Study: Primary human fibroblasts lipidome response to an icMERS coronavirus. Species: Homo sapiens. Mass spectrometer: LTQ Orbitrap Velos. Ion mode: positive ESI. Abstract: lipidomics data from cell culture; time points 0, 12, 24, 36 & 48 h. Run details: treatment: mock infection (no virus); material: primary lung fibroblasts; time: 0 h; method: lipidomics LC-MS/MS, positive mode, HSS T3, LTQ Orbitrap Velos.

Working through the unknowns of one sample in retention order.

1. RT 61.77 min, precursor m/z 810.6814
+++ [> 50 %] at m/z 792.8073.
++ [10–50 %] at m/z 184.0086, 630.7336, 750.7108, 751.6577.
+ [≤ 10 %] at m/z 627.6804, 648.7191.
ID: Best ion formula, uncertain: C48H92NO8+. Some main peaks are unassigned, so the spectrum may be mixed.

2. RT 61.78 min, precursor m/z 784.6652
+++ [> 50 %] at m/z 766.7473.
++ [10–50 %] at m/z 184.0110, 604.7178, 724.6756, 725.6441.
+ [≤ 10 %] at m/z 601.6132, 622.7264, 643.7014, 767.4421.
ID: The ion is C46H90NO8+. A better scan would help confirm this. Some main peaks are unassigned, so the spectrum may be mixed.

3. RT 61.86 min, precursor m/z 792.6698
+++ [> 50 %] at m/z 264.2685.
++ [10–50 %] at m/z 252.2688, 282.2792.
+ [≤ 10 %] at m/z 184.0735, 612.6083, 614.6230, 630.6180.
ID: Likely the lipid HexCer 42:2;O2 (C48H91NO8, [M+H-H2O]+).

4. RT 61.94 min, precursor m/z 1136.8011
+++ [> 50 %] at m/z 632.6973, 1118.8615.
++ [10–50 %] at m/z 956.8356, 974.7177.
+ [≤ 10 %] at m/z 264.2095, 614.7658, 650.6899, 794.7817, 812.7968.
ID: Best ion formula, uncertain: C60H114NO18+. Another ion of the same compound would help confirm this. Some main peaks are unassigned, so the spectrum may be mixed.

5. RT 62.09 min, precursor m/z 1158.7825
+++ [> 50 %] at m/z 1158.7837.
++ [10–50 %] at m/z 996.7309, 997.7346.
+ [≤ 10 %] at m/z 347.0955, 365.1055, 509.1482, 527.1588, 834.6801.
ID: Tentatively CCCCCCCCCCCCCC=CC(O)C(COC1OC(CO)C(O)C(OC2OC(CO)C(O)C(O)C2O)C1OC1OC(CO)C(O)C(O)C1O)NC(=O)CCCCCCCCCCCCCCCCCCCCCCC or a related isomer (C60H113NO18, [M+Na]+).
Candidates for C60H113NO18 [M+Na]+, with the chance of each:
- 0.33 CCCCCCCCCCCCCC=CC(O)C(COC1OC(CO)C(O)C(OC2OC(CO)C(O)C(O)C2O)C1OC1OC(CO)C(O)C(O)C1O)NC(=O)CCCCCCCCCCCCCCCCCCCCCCC
- 0.09 CCCCCCCCCCCCCC=CC(O)C(COC1OC(COC2OC(CO)C(OC3OC(CO)C(O)C(O)C3O)C(O)C2O)C(O)C(O)C1O)NC(=O)CCCCCCCCCCCCCCCCCCCCCCC
- 0.07 CCCCCCCCCCCCCC=CC(O)C(COC1OC(CO)C(OC2OC(CO)C(OC3OC(CO)C(O)C(O)C3O)C(O)C2O)C(O)C1O)NC(=O)CCCCCCCCCCCCCCCCCCCCCCC
- 0.05 iGb3Cer d18:1/24:0, CCCCCCCCCCCCCC=CC(O)C(COC1OC(CO)C(OC2OC(CO)C(O)C(OC3OC(CO)C(O)C(O)C3O)C2O)C(O)C1O)NC(=O)CCCCCCCCCCCCCCCCCCCCCCC
- 0.46 other

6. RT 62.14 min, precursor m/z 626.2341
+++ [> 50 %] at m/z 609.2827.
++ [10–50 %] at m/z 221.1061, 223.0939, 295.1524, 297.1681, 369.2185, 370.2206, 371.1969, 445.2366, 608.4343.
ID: Reads as siloxane background ion. A better scan would help confirm this.

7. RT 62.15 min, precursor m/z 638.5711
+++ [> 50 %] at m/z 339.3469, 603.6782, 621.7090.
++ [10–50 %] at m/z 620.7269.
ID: Best ion formula, uncertain: C39H76NO5+. A better scan would help confirm this. Some main peaks are unassigned, so the spectrum may be mixed.

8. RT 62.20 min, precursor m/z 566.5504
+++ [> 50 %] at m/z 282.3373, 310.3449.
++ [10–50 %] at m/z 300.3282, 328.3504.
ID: The ion is C36H72NO3+. A better scan would help confirm this. Some main peaks are unassigned, so the spectrum may be mixed.

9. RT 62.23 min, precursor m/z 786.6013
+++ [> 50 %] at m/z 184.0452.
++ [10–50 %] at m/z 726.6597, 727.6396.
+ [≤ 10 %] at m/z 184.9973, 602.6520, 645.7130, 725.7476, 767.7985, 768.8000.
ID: Best ion formula, uncertain: C44H85NO8P+. A better scan would help confirm this.

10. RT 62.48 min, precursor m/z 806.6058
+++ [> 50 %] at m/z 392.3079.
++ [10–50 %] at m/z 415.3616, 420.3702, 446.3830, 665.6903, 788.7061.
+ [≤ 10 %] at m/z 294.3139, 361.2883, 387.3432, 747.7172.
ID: Tentatively the lipid PE 42:4 (C47H86NO8P, [M+H-H2O]+).

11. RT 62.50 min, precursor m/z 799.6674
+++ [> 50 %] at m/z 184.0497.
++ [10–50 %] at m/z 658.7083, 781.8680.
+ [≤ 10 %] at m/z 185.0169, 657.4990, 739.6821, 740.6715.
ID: Ion C46H92N2O6P+, likely [M+H]+ of C46H91N2O6P; structure open. A better scan would help confirm this.

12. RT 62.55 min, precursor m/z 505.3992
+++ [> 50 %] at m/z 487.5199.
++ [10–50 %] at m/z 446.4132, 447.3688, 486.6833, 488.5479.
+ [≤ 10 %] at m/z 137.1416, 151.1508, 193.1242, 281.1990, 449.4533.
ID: Best ion formula, uncertain: C30H53N2O4+. A better scan would help confirm this.

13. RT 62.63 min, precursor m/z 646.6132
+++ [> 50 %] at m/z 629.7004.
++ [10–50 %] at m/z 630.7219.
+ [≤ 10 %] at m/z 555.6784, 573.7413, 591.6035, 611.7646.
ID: Reads as inorganic or metal-containing ion.

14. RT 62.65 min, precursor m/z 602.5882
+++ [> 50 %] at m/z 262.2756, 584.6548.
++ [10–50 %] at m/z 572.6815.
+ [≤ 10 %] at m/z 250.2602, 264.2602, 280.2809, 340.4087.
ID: The ion is C40H76NO2+. A better scan would help confirm this. Some main peaks are unassigned, so the spectrum may be mixed.

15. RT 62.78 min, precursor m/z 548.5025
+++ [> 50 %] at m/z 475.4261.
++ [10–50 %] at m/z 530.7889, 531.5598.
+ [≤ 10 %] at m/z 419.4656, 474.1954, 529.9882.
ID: Best ion formula, uncertain: C35H66NO3+. A better scan would help confirm this. Some main peaks are unassigned, so the spectrum may be mixed.

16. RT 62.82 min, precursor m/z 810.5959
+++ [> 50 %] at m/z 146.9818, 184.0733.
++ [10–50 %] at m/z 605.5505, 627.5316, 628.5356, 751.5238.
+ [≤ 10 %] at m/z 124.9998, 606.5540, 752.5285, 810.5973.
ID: The ion is C44H86NNaO8P+. A better scan would help confirm this.

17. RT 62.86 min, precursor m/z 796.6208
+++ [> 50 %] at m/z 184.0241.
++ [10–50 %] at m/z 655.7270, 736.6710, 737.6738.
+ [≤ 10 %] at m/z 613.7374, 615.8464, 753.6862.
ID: Best ion formula, uncertain: C46H87NO7P+. A better scan would help confirm this.

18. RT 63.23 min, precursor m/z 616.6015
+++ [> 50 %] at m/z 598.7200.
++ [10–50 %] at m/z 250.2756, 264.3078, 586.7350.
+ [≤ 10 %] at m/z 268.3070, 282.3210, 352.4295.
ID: The ion is C41H78NO2+. A better scan would help confirm this. Some main peaks are unassigned, so the spectrum may be mixed.

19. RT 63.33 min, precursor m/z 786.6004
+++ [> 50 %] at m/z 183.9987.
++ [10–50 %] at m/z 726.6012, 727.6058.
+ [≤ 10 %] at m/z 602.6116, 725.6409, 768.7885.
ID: Best ion formula, uncertain: C44H85NO8P+. A better scan would help confirm this.

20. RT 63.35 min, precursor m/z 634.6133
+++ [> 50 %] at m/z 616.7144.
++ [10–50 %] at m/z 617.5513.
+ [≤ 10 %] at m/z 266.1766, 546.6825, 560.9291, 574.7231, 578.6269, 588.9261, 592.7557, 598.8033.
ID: The ion is C41H80NO3+. A better scan would help confirm this. Some main peaks are unassigned, so the spectrum may be mixed.

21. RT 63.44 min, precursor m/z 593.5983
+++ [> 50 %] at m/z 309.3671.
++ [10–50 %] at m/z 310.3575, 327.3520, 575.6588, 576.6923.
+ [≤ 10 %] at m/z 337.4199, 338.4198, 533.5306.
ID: The ion is C38H77N2O2+. A better scan would help confirm this. Some main peaks are unassigned, so the spectrum may be mixed.

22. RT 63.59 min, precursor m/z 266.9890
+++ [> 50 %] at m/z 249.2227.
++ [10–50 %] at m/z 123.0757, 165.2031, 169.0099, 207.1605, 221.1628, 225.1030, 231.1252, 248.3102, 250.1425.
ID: Reads as inorganic or metal-containing ion. A better scan would help confirm this.

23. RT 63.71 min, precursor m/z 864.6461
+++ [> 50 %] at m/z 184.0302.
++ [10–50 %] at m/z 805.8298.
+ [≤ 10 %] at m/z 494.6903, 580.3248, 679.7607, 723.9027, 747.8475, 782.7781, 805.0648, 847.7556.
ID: Tentatively the lipid PC 42:5 (C50H90NO8P, [M+H]+).

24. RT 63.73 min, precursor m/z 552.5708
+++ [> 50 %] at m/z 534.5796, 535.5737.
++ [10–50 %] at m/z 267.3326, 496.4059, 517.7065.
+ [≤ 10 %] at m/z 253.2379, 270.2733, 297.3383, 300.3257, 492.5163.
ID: The ion is C36H74NO2+. A better scan would help confirm this.

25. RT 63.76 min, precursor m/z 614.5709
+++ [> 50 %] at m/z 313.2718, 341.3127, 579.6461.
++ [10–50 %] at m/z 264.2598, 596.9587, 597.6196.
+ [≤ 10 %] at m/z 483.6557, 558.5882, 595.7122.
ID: The ion is C37H76NO5+. Some main peaks are unassigned, so the spectrum may be mixed.

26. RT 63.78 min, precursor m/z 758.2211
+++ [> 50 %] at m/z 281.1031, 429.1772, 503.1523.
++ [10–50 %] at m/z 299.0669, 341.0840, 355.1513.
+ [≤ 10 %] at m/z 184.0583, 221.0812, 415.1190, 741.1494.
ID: Reads as siloxane background ion. A better scan would help confirm this.

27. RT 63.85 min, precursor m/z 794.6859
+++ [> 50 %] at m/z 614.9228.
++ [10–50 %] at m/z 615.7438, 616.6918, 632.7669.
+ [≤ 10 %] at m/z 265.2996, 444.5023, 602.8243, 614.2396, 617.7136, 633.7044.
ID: The ion is C48H92NO7+. A better scan would help confirm this. Some main peaks are unassigned, so the spectrum may be mixed.

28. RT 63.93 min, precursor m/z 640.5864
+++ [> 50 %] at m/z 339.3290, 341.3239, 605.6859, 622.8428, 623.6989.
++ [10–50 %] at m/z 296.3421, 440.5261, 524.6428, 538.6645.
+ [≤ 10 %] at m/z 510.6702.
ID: Best ion formula, uncertain: C39H78NO5+. Some main peaks are unassigned, so the spectrum may be mixed.

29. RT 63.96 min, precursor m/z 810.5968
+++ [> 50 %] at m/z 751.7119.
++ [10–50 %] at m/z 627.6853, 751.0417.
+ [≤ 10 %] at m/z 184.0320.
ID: Best ion formula, uncertain: C46H85NO8P+. A better scan would help confirm this. Some main peaks are unassigned, so the spectrum may be mixed.

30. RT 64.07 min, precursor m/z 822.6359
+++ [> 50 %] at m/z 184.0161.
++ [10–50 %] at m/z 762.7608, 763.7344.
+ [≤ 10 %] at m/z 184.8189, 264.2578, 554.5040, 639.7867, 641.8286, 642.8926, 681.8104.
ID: Tentatively the lipid PC 40:3 (C48H90NO8P, [M+H-H2O]+).
